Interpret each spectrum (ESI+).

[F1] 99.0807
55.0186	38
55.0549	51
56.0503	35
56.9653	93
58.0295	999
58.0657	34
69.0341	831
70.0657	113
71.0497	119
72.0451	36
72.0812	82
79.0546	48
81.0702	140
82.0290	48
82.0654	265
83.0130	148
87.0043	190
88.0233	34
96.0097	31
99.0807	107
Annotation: Small ions: 81.0702 C6H9+, 71.0497 C4H7O+, 70.0657 C4H8N+, 69.0341 C4H5O+. The spectrum may be mixed. Elutes at 266 s. CE 30.

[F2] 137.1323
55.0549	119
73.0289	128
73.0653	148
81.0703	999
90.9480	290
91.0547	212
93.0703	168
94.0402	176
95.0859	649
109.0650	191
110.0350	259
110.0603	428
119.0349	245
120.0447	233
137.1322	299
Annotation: The ion is C10H17+. The spectrum may be mixed. Elutes at 266 s. CE 30.

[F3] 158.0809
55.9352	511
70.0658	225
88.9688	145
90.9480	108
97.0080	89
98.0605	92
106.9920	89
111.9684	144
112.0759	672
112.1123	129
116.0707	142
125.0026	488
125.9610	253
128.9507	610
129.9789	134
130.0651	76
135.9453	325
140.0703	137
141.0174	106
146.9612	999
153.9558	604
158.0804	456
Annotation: The ion is C7H12NO3+. A better scan would help confirm this. Some main peaks are unassigned, so the spectrum may be mixed. The spectrum may be mixed. Elutes at 266 s. CE 30.

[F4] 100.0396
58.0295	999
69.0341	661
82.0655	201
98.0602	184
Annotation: Ion formula probably C4H6NO2+. The spectrum may be mixed. Elutes at 267 s. CE 30.

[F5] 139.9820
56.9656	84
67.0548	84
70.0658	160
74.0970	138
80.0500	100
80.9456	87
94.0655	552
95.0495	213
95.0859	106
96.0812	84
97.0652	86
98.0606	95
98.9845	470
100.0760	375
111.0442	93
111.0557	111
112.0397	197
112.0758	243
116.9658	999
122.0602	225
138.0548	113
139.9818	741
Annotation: No annotation. The spectrum may be mixed. Elutes at 267 s. CE 30.

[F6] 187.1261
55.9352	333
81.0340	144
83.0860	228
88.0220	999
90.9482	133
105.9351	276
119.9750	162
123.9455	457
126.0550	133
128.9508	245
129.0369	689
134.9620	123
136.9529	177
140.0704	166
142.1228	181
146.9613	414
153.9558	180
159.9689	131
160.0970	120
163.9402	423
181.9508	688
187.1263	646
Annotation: Ion formula probably C9H19N2S+. This spectrum alone may not be enough to confirm it. Some main peaks are unassigned, so the spectrum may be mixed. The spectrum may be mixed. Elutes at 267 s. CE 30.

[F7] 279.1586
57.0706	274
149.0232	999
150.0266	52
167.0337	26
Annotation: Tentatively Dibutyl phthalate, CCCCOC(=O)c1ccccc1C(=O)OCCCC or a related isomer (C16H22O4, [M+H]+). Class: Benzene and substituted derivatives. Confidence 0.55. Elutes at 267 s. CE 30.
Chance of each structure for C16H22O4 [M+H]+: Dibutyl phthalate, CCCCOC(=O)c1ccccc1C(=O)OCCCC: 0.55; Diisobutyl phthalate, CC(C)COC(=O)c1ccccc1C(=O)OCC(C)C: 0.11; other: 0.34
Fragment ions: 149.0232 = C8H5O3+; 57.0706 = C4H9+

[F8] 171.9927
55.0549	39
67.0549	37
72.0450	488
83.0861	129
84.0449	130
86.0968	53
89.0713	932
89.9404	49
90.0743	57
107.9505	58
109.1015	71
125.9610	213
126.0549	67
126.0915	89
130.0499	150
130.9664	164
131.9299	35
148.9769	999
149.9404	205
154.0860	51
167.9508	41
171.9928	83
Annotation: Unknown. The spectrum may be mixed. Elutes at 268 s. CE 30.

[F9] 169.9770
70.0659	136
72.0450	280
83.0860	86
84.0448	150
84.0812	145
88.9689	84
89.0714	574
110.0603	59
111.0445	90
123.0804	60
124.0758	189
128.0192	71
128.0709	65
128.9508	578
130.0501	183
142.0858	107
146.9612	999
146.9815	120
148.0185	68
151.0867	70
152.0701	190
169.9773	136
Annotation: Likely iron adduct ion: FeC4H6N2O2+. Confidence 0.97. Elutes at 268 s. CE 30.

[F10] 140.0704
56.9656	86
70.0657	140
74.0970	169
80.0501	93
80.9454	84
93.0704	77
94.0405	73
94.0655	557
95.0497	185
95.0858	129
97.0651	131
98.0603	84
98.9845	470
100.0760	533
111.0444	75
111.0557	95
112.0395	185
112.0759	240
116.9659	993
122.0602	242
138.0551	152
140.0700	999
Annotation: The ion is C7H10NO2+. Confidence 0.99. The spectrum may be mixed. Elutes at 268 s. CE 30.
Fragment ions: 140.0700 = precursor; 122.0602 = C7H8NO+ (H2O lost); 112.0759 = C6H10NO+ (CO lost); 112.0395 = C5H6NO2+ (C2H4 lost); 111.0444 = C6H7O2+ (CH3N lost); 98.0603 = C5H8NO+ (C2H2O lost); 97.0651 = C6H9O+ (HNCO lost); 95.0497 = C6H7O+ (CH3NO lost); 94.0655 = C6H8N+ (CH2O2 lost); 80.0501 = C5H6N+ (C2H4O2 lost); 70.0657 = C4H8N+ (C3H2O2 lost)

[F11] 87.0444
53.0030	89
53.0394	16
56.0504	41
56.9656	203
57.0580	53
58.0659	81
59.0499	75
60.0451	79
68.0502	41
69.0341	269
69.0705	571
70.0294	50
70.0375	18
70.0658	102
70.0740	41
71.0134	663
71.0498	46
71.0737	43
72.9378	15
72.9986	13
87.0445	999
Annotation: Precursor loses H2O to 69.0341, CO to 59.0499. Small ions: 71.0134 C3H3O2+. Elutes at 268 s. CE 30.

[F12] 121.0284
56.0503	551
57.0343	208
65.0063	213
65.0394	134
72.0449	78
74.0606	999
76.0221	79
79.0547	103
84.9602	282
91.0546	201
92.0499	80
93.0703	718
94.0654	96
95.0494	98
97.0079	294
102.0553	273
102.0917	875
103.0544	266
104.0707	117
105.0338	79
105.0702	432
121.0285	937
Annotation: Ion formula probably C7H5O2+. This spectrum alone may not be enough to confirm it. The spectrum may be mixed. Elutes at 268 s. CE 30.

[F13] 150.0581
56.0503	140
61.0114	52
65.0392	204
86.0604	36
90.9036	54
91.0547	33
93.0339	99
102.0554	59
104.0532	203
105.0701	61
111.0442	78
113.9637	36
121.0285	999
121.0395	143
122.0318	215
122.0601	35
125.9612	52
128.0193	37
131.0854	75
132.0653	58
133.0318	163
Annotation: Small ions: 102.0554 C4H8NO2+. The spectrum may be mixed. Elutes at 268 s. CE 30.

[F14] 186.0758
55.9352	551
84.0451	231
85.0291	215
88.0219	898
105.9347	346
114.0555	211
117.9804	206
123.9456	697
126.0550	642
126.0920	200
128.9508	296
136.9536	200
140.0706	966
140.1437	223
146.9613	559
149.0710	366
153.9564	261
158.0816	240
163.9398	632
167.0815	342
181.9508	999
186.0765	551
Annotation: Ion formula probably C8H12NO4+. The spectrum may be mixed. Elutes at 268 s. CE 30.

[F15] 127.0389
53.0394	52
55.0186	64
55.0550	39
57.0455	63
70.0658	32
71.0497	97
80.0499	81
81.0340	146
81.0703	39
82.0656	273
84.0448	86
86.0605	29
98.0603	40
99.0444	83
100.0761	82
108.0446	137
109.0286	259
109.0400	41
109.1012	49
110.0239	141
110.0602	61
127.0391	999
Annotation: Precursor loses H2O to 109.0286, CO to 99.0444, CH2O2 to 81.0340, C2H2O3 to 53.0394. Small ions: 109.0286 C6H5O2+, 99.0444 C5H7O2+, 81.0340 C5H5O+, 71.0497 C4H7O+. Elutes at 269 s. CE 30.

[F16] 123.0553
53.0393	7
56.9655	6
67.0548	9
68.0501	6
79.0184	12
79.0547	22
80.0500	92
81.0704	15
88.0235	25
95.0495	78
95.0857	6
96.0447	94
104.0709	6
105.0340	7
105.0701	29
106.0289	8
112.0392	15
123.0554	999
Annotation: [M+H]+ of C6H6N2O; best candidate, uncertain: Nicotinamide, NC(=O)c1cccnc1. Class: Pyridines and derivatives. Confidence 0.65. Elutes at 269 s. CE 30.
Chance of each structure for C6H6N2O [M+H]+: Nicotinamide, NC(=O)c1cccnc1: 0.65; other: 0.35
Fragment ions: 123.0554 = precursor; 106.0289 = C6H4NO+ (NH3 lost); 96.0447 = C5H6NO+ (HCN lost); 80.0500 = C5H6N+ (HNCO lost); 79.0184 = C5H3O+ (CH4N2 lost); 68.0501 = C4H6N+ (C2HNO lost); 67.0548 = C5H7+ (CN2O lost); 53.0393 = C4H5+ (C2H2N2O lost)

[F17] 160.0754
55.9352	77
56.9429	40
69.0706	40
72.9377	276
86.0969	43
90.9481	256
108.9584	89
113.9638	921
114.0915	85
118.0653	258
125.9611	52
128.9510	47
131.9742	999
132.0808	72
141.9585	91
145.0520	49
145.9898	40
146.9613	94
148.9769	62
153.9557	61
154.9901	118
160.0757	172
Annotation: Ion formula probably C10H10NO+. This spectrum alone may not be enough to confirm it. Some main peaks are unassigned, so the spectrum may be mixed. The spectrum may be mixed. Elutes at 269 s. CE 30.

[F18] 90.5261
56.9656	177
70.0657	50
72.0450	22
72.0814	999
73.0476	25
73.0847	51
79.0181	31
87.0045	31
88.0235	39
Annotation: No confident match or formula. The spectrum may be mixed. Elutes at 270 s. CE 30.

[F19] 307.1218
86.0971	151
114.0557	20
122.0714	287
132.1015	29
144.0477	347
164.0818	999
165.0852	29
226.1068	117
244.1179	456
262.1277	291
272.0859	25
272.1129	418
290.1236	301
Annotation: C14H19N4O2S+; most likely C14H19N4O2S as [M]+. No structure assigned. A better scan would help confirm this. Confidence 0.78. Elutes at 270 s. CE 30.
Chance of each structure for C14H19N4O2S [M]+: CC(=O)Nc1nc(C)ncc1C[n+]1csc(CCO)c1C (in silico): 0.14; other: 0.86
Fragment ions: 164.0818 = C8H10N3O+; 144.0477 = C6H10NOS+; 122.0714 = C6H8N3+; 86.0971 = C5H12N+

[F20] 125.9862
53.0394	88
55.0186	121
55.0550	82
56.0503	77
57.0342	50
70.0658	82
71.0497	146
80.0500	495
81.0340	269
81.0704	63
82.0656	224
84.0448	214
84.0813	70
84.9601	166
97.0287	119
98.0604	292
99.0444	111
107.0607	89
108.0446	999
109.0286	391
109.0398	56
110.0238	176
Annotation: No annotation. The spectrum may be mixed. Elutes at 270 s. CE 30.

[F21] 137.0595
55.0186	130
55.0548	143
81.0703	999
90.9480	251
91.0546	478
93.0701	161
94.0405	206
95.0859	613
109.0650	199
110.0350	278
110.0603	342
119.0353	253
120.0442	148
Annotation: C8H9O2+; most likely C8H8O2 as [M+H]+. No structure assigned. Confidence 0.80. The spectrum may be mixed. Elutes at 270 s. CE 30.
Chance of each structure for C8H8O2 [M+H]+: Phenylacetic acid, O=C(O)Cc1ccccc1: 0.36; other: 0.64
Fragment ions: 109.0650 = C7H9O+ (CO lost); 93.0701 = C7H9+ (CO2 lost); 91.0546 = C7H7+ (CH2O2 lost); 81.0703 = C6H9+ (C2O2 lost); 55.0548 = C4H7+ (C4H2O2 lost); 55.0186 = C3H3O+ (C5H6O lost)

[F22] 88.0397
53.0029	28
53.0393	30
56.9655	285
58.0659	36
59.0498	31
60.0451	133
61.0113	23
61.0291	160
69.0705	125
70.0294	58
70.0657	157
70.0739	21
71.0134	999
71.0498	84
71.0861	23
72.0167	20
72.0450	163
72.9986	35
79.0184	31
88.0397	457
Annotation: Precursor loses NH3 to 71.0134. Small ions: 72.0450 C3H6NO+, 71.0134 C3H3O2+. The spectrum may be mixed. Elutes at 270 s. CE 30.

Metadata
Sample origin: Mus musculus
Acquired on: Thermo Q Exactive Orbitrap
Study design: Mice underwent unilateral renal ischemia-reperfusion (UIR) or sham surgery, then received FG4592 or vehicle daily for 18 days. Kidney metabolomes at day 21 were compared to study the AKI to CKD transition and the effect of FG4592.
Run details: material: kidney; treatment: unilateral ischemia-reperfusion (UIR); time: day 21 after surgery; strain: C57BL/6; method: positive mode
Title: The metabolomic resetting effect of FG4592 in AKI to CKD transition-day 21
